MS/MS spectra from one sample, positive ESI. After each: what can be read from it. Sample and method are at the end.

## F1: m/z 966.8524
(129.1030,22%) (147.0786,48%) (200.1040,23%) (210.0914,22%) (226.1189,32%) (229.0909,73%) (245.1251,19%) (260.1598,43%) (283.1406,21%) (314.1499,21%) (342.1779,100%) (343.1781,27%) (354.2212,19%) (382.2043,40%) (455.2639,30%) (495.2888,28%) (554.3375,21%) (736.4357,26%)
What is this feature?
By mass alone: 129.1030 C6H13N2O+. No formula scored well. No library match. tR 4.9 min.

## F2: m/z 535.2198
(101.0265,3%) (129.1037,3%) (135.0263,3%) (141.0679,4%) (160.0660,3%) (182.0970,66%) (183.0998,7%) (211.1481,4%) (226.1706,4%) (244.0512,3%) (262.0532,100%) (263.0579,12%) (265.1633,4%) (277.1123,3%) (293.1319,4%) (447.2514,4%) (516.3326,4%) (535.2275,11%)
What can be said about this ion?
Candidate ion formulas, none certain: C21H41N2NaO8PS+ (87% of fragment height). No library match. tR 5.0 min.

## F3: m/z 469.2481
(182.0965,14%) [C13H12N+] (196.1125,100%) [C14H14N+] (197.1154,26%) (469.2473,6%) [C30H33N2O3+ (precursor)]
What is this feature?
Tentatively O=C(O)C=Cc1cccc(N(Cc2ccc(NCc3ccccc3)cc2)C(=O)C2CCCCC2)c1 or a related isomer (C30H32N2O3, [M+H]+). Likely class: Benzene and substituted derivatives. Confidence 0.51. tR 5.7 min.

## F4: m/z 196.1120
(107.0508,7%) (135.0472,8%) (139.0593,3%) (141.0687,3%) (152.0608,5%) (153.0702,18%) [C12H9+] (154.0781,67%) [C12H10+•] (154.1223,4%) (155.0791,11%) (165.0693,14%) [C13H9+] (166.0705,9%) (167.0865,8%) [C13H11+] (179.0925,3%) (180.0813,26%) [C13H10N+] (181.0882,69%) [C13H11N+•] (182.1002,4%) (194.0984,11%) (196.1126,100%) [C14H14N+ (precursor)]
Annotation?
Ion C14H14N+, likely [M+H]+ of C14H13N; structure open. This scan alone may not settle the call. Confidence 0.78. tR 5.7 min.

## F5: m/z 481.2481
(109.0659,3%) (196.1124,92%) [C14H14N+] (197.1145,14%) (210.0907,4%) [C14H12NO+] (210.1278,100%) [C15H16N+] (211.1317,20%) (276.1740,5%) [C20H22N+] (466.2264,5%) (481.2479,54%) [C31H33N2O3+ (precursor)]
Annotation?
Tentative composition C31H33N2O3+. Confidence 0.62. tR 5.8 min.

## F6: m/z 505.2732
(91.0548,11%) [C7H7+] (105.0707,16%) [C8H9+] (116.0184,24%) (117.0705,26%) [C9H9+] (119.0868,15%) (121.1002,12%) (129.0704,25%) [C10H9+] (131.0864,22%) [C10H11+] (133.1024,18%) (143.0830,12%) (144.0107,23%) [C5H6NO2S+] (145.1011,20%) [C11H13+] (157.1014,21%) [C12H13+] (162.0214,100%) (171.1171,13%) [C13H15+] (179.0484,50%) (185.1324,15%) [C14H17+] (335.0284,11%)
Which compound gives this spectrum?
Tentative composition C27H41N2O5S+. Confidence 0.57. tR 5.8 min.

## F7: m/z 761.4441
(109.1021,13%) [C8H13+] (127.0388,23%) [C6H7O3+] (141.0171,32%) (145.0530,11%) (149.1353,11%) (163.1509,14%) (175.1481,12%) [C13H19+] (189.1631,21%) [C14H21+] (201.1643,26%) [C15H21+] (203.1766,36%) (205.1924,19%) (215.1754,21%) (217.1964,11%) (269.2296,12%) (405.3481,60%) (423.3601,100%) [C28H48NaO+] (424.3655,34%) (599.3843,17%)
What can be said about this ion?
Tentative composition C40H66NaO12+. Confidence 0.80. tR 6.2 min.

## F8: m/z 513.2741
(211.0992,28%) [C14H13NO+•] (212.1037,5%) (225.1159,2%) (226.1229,100%) [C15H16NO+] (227.1261,13%) (288.1590,9%) [C17H22NO3+] (513.2734,16%) [C32H37N2O4+ (precursor)]
What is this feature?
Ion C32H37N2O4+, likely [M+H]+ of C32H36N2O4; structure open. Confidence 0.78. tR 6.6 min.

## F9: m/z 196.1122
(107.0501,8%) (128.0638,6%) (135.0446,7%) (139.0582,4%) (152.0644,7%) (153.0692,32%) [C12H9+] (154.0776,66%) [C12H10+•] (155.0822,9%) (162.0671,3%) (165.0662,15%) (166.0785,12%) [C13H10+•] (167.0898,4%) (170.9958,4%) (180.0810,24%) [C13H10N+] (181.0890,92%) [C13H11N+•] (182.0881,6%) (194.0975,9%) (196.1123,100%) [C14H14N+ (precursor)]
What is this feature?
Tentative composition C14H14N+. The call may need more than this one scan. Confidence 0.82. tR 6.7 min.

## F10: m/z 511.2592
(120.0880,4%) (183.0798,37%) [C13H11O+] (184.0807,12%) (190.0923,4%) (191.1775,3%) (196.1141,5%) (198.0927,4%) (210.0897,17%) [C11H14O4+•] (210.1309,9%) (224.1067,100%) [C15H14NO+] (225.1111,22%) (226.1196,6%) (233.1870,8%) (345.0408,4%) (452.9740,4%) (455.3130,4%) (493.3297,4%) (497.3009,4%)
Annotation?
Tentative composition C32H35N2O4+. Confidence 0.63. tR 6.8 min.
Candidates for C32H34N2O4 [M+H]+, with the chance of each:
40% COC(=O)C=Cc1cccc(N(Cc2ccc(-c3ccc4c(c3)OCCN4)cc2)C(=O)C2CCCCC2)c1
60% not listed

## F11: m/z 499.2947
(196.1126,100%) [C14H14N+] (197.1156,19%) (210.1277,61%) [C15H16N+] (211.1313,15%) (224.1478,2%) (225.1444,2%) (499.2992,10%) [C32H39N2O3+ (precursor)]
Annotation?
Tentative composition C32H39N2O3+. Confidence 0.71. tR 7.0 min.

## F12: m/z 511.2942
(196.1120,39%) [C14H14N+] (197.1158,6%) (210.1279,100%) [C15H16N+] (211.1316,15%) (238.1599,5%) [C17H20N+] (511.2936,22%) [C33H39N2O3+ (precursor)]
Best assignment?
Tentatively CCOC(=O)C=Cc1cccc(N(Cc2ccc(-c3ccc(N(C)C)cc3)cc2)C(=O)C2CCCCC2)c1 (C33H38N2O3, [M+H]+). Confidence 0.53. tR 7.4 min.
Candidates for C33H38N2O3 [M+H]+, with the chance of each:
53% CCOC(=O)C=Cc1cccc(N(Cc2ccc(-c3ccc(N(C)C)cc3)cc2)C(=O)C2CCCCC2)c1
47% not listed

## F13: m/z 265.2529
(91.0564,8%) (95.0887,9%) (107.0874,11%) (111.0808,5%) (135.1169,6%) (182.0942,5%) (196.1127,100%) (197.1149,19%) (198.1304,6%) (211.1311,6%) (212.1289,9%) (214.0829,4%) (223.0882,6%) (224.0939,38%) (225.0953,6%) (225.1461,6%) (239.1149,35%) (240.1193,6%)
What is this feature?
Ion formula C18H33O+; adduct and structure open. This scan alone may not settle the call. Much of the strong signal is not assigned to this ion. tR 8.0 min.

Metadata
Species: Mus musculus
Mass spectrometer: impact
This injection: material: caecum tissue; method: C18 RP-UHPLC, Bruker Maxis Impact, positive ESI; health: healthy; extract: methanol-water (1:1)
Project: SEED Grants - Intestinal FXR agonism protects against colon cancer via secondary metabolites communication
